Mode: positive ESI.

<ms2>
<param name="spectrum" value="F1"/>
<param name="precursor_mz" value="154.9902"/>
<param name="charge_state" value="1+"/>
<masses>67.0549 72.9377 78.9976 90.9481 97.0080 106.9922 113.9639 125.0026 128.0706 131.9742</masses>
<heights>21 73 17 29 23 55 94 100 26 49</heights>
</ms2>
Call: Probably not a sample metabolite as such: iron adduct ion, FeC4H7N2O+. Observed at 4.9 min.

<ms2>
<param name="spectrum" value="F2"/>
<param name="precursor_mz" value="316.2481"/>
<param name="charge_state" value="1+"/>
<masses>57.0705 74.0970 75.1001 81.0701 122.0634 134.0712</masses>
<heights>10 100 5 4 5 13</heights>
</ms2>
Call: Tentative composition C17H34NO4+. Observed at 5.2 min.
Assigned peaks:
- 57.0705 = C4H9+
- 81.0701 = C6H9+

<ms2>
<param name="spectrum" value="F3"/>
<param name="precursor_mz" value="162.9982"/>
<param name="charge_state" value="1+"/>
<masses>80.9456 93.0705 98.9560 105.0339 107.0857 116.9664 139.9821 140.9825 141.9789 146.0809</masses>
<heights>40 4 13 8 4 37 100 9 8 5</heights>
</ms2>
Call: Reads as inorganic or metal-containing ion. Observed at 5.0 min.

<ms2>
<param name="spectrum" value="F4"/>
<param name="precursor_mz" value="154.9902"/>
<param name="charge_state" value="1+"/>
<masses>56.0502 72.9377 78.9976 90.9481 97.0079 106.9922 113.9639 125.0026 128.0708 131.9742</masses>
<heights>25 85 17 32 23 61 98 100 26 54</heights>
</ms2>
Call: Probably not a sample metabolite as such: iron adduct ion, FeC4H7N2O+. Observed at 5.2 min.

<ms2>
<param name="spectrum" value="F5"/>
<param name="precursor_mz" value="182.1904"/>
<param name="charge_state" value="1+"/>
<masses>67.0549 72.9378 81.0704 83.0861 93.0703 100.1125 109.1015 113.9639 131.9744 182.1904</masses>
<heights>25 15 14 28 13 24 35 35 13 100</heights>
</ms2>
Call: Ion formula C12H24N+; adduct and structure open. Observed at 5.3 min.
Assigned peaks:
- 67.0549 = C5H7+
- 81.0704 = C6H9+
- 83.0861 = C6H11+
- 93.0703 = C7H9+
- 100.1125 = C6H14N+
- 109.1015 = C8H13+
- 182.1904 = C12H24N+ precursor

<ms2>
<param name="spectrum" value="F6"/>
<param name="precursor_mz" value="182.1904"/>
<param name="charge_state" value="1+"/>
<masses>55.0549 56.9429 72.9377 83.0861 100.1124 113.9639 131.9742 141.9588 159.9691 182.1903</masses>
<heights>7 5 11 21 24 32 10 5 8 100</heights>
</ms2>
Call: Ion formula C12H24N+; adduct and structure open. Observed at 4.9 min.

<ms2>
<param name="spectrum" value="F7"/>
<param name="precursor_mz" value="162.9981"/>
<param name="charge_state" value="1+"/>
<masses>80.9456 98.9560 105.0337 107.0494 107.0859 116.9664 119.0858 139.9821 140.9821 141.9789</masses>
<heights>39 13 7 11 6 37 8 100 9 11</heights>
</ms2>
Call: Reads as inorganic or metal-containing ion. Observed at 4.9 min.

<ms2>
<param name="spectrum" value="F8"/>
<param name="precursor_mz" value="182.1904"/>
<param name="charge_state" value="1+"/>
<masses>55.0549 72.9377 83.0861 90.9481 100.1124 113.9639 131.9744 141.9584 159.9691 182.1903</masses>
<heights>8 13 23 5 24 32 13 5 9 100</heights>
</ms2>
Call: Ion formula C12H24N+; adduct and structure open. Observed at 5.1 min.

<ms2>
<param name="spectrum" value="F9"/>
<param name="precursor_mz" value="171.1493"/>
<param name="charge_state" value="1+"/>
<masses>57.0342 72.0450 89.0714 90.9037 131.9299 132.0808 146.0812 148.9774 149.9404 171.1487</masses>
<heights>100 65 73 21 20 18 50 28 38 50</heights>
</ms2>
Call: C9H19N2O+; most likely C9H18N2O as [M+H]+. No structure assigned. Observed at 5.1 min.
Assigned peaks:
- 57.0342 = C3H5O+
- 72.0450 = C3H6NO+
- 89.0714 = C3H9N2O+
- 171.1487 = C9H19N2O+ precursor

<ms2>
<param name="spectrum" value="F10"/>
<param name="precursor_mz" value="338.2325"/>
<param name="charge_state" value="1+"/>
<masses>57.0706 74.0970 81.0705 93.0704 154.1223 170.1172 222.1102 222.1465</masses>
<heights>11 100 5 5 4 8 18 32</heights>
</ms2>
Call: Tentative composition C19H32NO4+. Observed at 4.8 min.
Assigned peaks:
- 57.0706 = C4H9+
- 74.0970 = C4H12N+
- 81.0705 = C6H9+
- 93.0704 = C7H9+
- 154.1223 = C9H16NO+
- 170.1172 = C9H16NO2+

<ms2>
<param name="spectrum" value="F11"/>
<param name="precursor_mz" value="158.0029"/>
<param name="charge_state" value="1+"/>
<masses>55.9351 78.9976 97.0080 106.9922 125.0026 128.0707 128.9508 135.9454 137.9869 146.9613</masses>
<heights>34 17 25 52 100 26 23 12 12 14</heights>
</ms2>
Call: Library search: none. No confident formula. Observed at 5.0 min.

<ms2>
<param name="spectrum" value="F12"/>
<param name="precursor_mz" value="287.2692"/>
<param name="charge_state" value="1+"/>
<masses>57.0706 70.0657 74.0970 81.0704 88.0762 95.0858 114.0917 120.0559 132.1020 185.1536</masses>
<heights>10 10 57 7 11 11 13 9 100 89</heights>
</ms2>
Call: Tentative composition C16H35N2O2+. Observed at 5.2 min.
Assigned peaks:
- 57.0706 = C4H9+
- 70.0657 = C4H8N+
- 74.0970 = C4H12N+
- 81.0704 = C6H9+
- 88.0762 = C4H10NO+
- 95.0858 = C7H11+
- 114.0917 = C6H12NO+
- 132.1020 = C6H14NO2+
- 185.1536 = C11H21O2+

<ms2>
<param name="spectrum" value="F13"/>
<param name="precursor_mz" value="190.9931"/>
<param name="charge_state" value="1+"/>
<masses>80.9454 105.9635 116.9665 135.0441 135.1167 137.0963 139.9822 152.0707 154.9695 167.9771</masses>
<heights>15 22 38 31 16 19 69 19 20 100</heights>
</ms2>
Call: Reads as inorganic or metal-containing ion. Observed at 5.0 min.

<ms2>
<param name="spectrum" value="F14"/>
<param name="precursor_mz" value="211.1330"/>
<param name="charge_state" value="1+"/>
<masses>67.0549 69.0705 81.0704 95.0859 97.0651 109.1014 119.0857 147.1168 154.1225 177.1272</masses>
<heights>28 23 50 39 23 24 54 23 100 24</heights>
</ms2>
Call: C12H19O3+; most likely C12H18O3 as [M+H]+. No structure assigned. Observed at 4.9 min.
Assigned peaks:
- 67.0549 = C5H7+
- 69.0705 = C5H9+
- 81.0704 = C6H9+
- 95.0859 = C7H11+
- 97.0651 = C6H9O+
- 109.1014 = C8H13+
- 119.0857 = C9H11+
- 147.1168 = C11H15+

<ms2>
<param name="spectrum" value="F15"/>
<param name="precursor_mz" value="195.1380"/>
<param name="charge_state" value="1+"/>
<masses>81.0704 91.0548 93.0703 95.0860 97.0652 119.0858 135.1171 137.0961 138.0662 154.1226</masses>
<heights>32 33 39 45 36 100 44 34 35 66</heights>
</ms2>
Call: C12H19O2+; most likely C12H18O2 as [M+H]+. No structure assigned. Observed at 4.9 min.
Assigned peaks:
- 81.0704 = C6H9+
- 91.0548 = C7H7+
- 93.0703 = C7H9+
- 95.0860 = C7H11+
- 97.0652 = C6H9O+
- 119.0858 = C9H11+
- 135.1171 = C10H15+
- 137.0961 = C9H13O+

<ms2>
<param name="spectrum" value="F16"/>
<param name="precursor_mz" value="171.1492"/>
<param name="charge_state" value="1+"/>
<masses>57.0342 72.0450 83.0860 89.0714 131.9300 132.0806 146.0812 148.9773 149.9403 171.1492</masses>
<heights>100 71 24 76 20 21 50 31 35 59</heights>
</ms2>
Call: C9H19N2O+; most likely C9H18N2O as [M+H]+. No structure assigned. Observed at 4.8 min.
Assigned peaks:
- 57.0342 = C3H5O+
- 72.0450 = C3H6NO+
- 83.0860 = C6H11+
- 89.0714 = C3H9N2O+
- 171.1492 = C9H19N2O+ precursor

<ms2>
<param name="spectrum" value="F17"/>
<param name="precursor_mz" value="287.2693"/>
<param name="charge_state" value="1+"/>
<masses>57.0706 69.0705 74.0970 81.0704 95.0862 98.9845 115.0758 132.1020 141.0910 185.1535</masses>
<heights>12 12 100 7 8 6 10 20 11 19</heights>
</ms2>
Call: Tentative composition C16H35N2O2+. Observed at 5.3 min.
Assigned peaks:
- 57.0706 = C4H9+
- 69.0705 = C5H9+
- 74.0970 = C4H12N+
- 81.0704 = C6H9+
- 95.0862 = C7H11+
- 115.0758 = C6H11O2+
- 132.1020 = C6H14NO2+
- 141.0910 = C8H13O2+
- 185.1535 = C11H21O2+

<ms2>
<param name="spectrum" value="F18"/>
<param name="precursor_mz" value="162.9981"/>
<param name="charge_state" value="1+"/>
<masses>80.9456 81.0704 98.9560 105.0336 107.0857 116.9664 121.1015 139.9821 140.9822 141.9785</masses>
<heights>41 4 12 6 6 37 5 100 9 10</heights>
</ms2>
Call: Reads as inorganic or metal-containing ion. Observed at 4.8 min.

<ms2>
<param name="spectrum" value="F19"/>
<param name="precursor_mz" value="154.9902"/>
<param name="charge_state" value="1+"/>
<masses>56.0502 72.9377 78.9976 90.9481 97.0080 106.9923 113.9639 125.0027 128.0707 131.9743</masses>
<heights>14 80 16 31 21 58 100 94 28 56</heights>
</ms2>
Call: Probably not a sample metabolite as such: iron adduct ion, FeC4H7N2O+. Observed at 5.1 min.

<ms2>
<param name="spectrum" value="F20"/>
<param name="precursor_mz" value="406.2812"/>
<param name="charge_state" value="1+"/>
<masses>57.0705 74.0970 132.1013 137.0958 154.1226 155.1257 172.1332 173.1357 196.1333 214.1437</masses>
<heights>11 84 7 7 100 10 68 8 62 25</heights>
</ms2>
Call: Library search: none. No confident formula. Small ions: 74.0970 C4H12N+, 57.0705 C4H9+. Observed at 4.9 min.

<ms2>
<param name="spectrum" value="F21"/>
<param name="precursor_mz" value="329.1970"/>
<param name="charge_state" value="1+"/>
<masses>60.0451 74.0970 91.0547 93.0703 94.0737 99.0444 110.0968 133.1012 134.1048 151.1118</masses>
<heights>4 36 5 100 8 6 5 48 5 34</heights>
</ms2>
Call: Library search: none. Candidate ion formulas, none certain: C18H25N4O2+ 0.67. Top candidate: [M+H]+ of C18H24N4O2. Assuming C18H25N4O2+: fragments: 151.1118 C10H15O+, 133.1012 C10H13+, 110.0968 C7H12N+, 99.0444 C5H7O2+, 93.0703 C7H9+, 91.0547 C7H7+, 74.0970 C4H12N+, 60.0451 C2H6NO+. Observed at 5.2 min.

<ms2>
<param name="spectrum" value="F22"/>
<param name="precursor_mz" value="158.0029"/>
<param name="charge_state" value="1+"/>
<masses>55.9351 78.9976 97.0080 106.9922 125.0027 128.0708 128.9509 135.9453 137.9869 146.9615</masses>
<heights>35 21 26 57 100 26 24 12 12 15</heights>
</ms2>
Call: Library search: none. No confident formula. Observed at 5.1 min.

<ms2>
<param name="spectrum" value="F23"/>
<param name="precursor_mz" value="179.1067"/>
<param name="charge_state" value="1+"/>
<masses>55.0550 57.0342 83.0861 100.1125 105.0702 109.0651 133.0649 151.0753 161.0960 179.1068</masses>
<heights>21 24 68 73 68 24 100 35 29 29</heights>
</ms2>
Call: C11H15O2+; most likely C11H14O2 as [M+H]+. No structure assigned. Observed at 5.0 min.
Assigned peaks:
- 55.0550 = C4H7+
- 57.0342 = C3H5O+
- 83.0861 = C6H11+
- 105.0702 = C8H9+
- 109.0651 = C7H9O+
- 133.0649 = C9H9O+
- 151.0753 = C9H11O2+
- 161.0960 = C11H13O+
- 179.1068 = C11H15O2+ precursor

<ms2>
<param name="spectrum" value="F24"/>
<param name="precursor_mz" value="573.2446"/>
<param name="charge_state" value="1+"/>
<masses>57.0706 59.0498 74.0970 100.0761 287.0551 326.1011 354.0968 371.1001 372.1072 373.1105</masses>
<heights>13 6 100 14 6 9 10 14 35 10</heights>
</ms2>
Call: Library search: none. No confident formula. Small ions: 100.0761 C5H10NO+, 74.0970 C4H12N+, 59.0498 C3H7O+. Observed at 5.3 min.

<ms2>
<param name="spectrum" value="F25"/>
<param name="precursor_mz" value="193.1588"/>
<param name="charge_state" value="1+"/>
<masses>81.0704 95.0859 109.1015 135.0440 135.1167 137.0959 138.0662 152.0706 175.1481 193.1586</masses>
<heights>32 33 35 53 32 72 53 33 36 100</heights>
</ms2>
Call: C13H21O+; most likely C13H20O as [M+H]+. No structure assigned. Observed at 5.1 min.
Assigned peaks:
- 81.0704 = C6H9+
- 95.0859 = C7H11+
- 109.1015 = C8H13+
- 135.1167 = C10H15+
- 137.0959 = C9H13O+
- 175.1481 = C13H19+
- 193.1586 = C13H21O+ precursor

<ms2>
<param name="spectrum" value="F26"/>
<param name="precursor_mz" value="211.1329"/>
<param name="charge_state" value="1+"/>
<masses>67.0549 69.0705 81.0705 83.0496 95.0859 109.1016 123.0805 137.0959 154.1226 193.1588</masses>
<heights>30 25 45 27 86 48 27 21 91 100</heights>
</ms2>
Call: C12H19O3+; most likely C12H18O3 as [M+H]+. No structure assigned. Observed at 5.0 min.
Assigned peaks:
- 67.0549 = C5H7+
- 69.0705 = C5H9+
- 81.0705 = C6H9+
- 83.0496 = C5H7O+
- 95.0859 = C7H11+
- 109.1016 = C8H13+
- 123.0805 = C8H11O+
- 137.0959 = C9H13O+

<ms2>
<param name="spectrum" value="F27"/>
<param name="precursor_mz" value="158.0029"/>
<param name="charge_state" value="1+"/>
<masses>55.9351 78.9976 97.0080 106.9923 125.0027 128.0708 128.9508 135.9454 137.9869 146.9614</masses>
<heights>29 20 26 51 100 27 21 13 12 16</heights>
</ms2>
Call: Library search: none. No confident formula. Observed at 5.2 min.

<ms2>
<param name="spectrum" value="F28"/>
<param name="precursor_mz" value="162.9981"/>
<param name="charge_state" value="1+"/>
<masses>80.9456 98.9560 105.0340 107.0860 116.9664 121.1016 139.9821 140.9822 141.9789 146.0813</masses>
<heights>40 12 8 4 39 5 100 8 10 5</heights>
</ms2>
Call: Reads as inorganic or metal-containing ion. Observed at 5.2 min.

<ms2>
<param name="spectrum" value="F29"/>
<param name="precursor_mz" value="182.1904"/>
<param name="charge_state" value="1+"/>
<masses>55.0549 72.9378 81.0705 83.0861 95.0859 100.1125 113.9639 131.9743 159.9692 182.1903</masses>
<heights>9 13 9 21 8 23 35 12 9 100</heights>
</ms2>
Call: Ion formula C12H24N+; adduct and structure open. Observed at 5.2 min.

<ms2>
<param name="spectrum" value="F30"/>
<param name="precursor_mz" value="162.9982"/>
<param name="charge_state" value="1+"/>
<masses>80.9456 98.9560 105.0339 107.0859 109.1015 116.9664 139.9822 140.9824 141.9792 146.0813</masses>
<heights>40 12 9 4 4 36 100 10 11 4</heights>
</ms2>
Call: Reads as inorganic or metal-containing ion. Observed at 5.3 min.

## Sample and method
Source given for the study: environmental samples
Acquired on: Q Exactive HF
Preparation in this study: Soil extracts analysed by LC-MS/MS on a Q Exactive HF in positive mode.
Method: positive mode LC-MS/MS, Q Exactive HF
Material: forest soil
Setting: forest
Data set: Tuebingen Forest Soil Meta-Metabolome
Tags: Soil, Meta-Metabolome
